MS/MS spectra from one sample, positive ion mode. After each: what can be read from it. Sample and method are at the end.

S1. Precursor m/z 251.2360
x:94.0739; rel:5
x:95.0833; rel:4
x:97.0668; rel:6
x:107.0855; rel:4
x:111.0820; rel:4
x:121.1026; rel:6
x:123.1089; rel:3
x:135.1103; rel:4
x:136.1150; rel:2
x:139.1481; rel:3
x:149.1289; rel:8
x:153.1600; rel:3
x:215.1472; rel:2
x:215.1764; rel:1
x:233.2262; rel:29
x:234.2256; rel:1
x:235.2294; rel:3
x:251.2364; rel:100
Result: The ion is C17H31O+. Retention time: 7.5 min.

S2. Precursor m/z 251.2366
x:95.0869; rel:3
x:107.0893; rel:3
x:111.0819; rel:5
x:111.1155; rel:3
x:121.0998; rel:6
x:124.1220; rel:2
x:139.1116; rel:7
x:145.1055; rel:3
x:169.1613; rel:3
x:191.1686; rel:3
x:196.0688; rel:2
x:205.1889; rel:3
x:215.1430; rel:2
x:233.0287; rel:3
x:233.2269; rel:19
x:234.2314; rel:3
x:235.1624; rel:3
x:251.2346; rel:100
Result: Likely formula C17H30O ([M+H]+, ion C17H31O+). Retention time: 7.6 min.

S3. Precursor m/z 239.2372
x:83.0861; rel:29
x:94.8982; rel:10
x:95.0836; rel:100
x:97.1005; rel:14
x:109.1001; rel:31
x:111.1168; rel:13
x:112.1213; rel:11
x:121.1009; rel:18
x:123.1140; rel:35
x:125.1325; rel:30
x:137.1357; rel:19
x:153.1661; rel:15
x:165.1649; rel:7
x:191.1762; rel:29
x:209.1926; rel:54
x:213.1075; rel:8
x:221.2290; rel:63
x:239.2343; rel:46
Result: The ion is C16H31O+. A better scan would help confirm this. Retention time: 7.6 min.

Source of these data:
Organism: Homo sapiens
Instrument: maXis
Preparation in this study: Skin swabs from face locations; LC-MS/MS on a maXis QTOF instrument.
Material: facial skin swab
Treatment: Colgate facial cleanser
Time: day 14, 24 hours after use
Title: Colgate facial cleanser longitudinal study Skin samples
